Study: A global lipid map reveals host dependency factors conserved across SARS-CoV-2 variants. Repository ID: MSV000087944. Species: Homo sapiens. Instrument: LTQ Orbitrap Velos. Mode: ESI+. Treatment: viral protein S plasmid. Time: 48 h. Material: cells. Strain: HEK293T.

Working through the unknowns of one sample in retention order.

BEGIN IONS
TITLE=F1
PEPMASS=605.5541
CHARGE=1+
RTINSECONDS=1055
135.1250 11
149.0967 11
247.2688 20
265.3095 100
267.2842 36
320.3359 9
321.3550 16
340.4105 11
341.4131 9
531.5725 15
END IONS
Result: The ion is C39H73O4+. A better scan would help confirm this. Much of the strong signal is not assigned to this ion.

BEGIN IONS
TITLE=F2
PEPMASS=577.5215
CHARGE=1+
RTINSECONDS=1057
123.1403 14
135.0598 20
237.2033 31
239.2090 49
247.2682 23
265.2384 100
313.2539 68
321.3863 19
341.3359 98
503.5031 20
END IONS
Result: The ion is C37H69O4+. A better scan would help confirm this. Much of the strong signal is not assigned to this ion.

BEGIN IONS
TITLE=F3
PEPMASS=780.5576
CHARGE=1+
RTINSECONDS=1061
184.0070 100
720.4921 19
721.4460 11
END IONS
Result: Tentative composition C44H79NO8P+.

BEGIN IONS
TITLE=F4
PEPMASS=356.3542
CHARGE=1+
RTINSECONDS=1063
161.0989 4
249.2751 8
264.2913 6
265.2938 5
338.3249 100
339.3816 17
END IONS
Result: The ion is C22H46NO2+. A better scan would help confirm this. Much of the strong signal is not assigned to this ion.

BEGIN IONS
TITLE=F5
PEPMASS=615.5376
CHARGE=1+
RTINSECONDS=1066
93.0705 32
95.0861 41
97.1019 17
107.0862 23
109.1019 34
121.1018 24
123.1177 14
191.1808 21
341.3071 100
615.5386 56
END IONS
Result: Tentative composition C40H71O4+. Class: Glycerolipids. Confidence 0.87.
Annotated peaks: m/z 93.0705 C7H9+; m/z 95.0861 C7H11+; m/z 97.1019 C7H13+; m/z 107.0862 C8H11+; m/z 109.1019 C8H13+; m/z 121.1018 C9H13+; m/z 123.1177 C9H15+; m/z 191.1808 C14H23+; m/z 341.3071 C21H41O3+; m/z 615.5386 C40H71O4+ precursor

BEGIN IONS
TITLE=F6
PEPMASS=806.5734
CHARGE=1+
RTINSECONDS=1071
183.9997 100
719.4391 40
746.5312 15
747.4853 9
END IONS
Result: Tentative composition C46H81NO8P+. A better scan would help confirm this.

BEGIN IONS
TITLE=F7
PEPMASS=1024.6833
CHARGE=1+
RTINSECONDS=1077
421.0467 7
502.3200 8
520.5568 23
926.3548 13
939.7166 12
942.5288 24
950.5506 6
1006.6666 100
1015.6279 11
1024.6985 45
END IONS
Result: Tentative composition C52H98NO18+.

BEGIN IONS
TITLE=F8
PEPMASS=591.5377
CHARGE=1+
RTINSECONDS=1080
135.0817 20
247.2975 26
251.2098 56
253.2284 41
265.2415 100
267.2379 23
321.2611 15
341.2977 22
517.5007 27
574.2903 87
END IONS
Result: Tentative composition C38H71O4+. Much of the strong signal is not assigned to this ion.
